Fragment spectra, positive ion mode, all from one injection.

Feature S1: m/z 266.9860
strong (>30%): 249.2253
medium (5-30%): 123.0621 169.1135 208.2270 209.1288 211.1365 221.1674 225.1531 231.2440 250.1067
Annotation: Reads as inorganic or metal-containing ion. This scan alone may not settle the call. Estimated probability 0.78. It comes off at 67.9 min.

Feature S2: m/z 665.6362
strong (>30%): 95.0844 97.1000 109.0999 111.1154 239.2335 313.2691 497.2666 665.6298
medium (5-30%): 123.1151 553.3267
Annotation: Reads as inorganic or metal-containing ion. This scan alone may not settle the call. Estimated probability 0.73. It comes off at 68.0 min.

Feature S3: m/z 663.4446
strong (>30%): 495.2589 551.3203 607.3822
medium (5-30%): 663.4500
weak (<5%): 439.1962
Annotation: Neutral losses: C4H8 to 607.3822. Candidate ion formulas, none certain: C38H63O9+ 0.17. It comes off at 68.4 min.

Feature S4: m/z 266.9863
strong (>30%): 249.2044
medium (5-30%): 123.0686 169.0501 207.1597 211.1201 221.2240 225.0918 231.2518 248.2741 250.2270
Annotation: Reads as inorganic or metal-containing ion. This scan alone may not settle the call. Estimated probability 0.78. It comes off at 69.0 min.

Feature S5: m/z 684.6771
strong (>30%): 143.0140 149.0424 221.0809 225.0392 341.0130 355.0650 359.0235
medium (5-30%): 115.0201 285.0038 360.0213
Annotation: Reads as siloxane background ion. Estimated probability 0.95. It comes off at 69.5 min.

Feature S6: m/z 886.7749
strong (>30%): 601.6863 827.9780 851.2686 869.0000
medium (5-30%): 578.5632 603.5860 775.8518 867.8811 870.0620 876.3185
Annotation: Best ion formula, uncertain: C56H102NO6+. The selected precursor is its M+2 isotope peak. It comes off at 70.1 min.

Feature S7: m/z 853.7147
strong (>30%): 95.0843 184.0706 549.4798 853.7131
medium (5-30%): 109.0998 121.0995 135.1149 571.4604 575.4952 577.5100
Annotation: Best ion formula, uncertain: C50H98N2O6P+. It comes off at 70.4 min.

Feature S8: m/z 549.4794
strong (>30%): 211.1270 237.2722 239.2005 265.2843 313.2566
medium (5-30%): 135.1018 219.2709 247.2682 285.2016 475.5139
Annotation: Fragments with one fitting formula: 135.1018 C6H15O3+. It comes off at 70.6 min.

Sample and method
Organism or sample type: Homo sapiens
MS platform: LTQ Orbitrap Velos
This injection: material: cultured lung cells, lipid extract; time: 7 h; extract: MPLEx chloroform/methanol, organic phase (lipids); strain: Calu-3; treatment: pandemic H1N1 influenza virus (Cal04); method: lipidomics LC-MS/MS, positive mode, C18 column, LTQ Orbitrap Velos
Data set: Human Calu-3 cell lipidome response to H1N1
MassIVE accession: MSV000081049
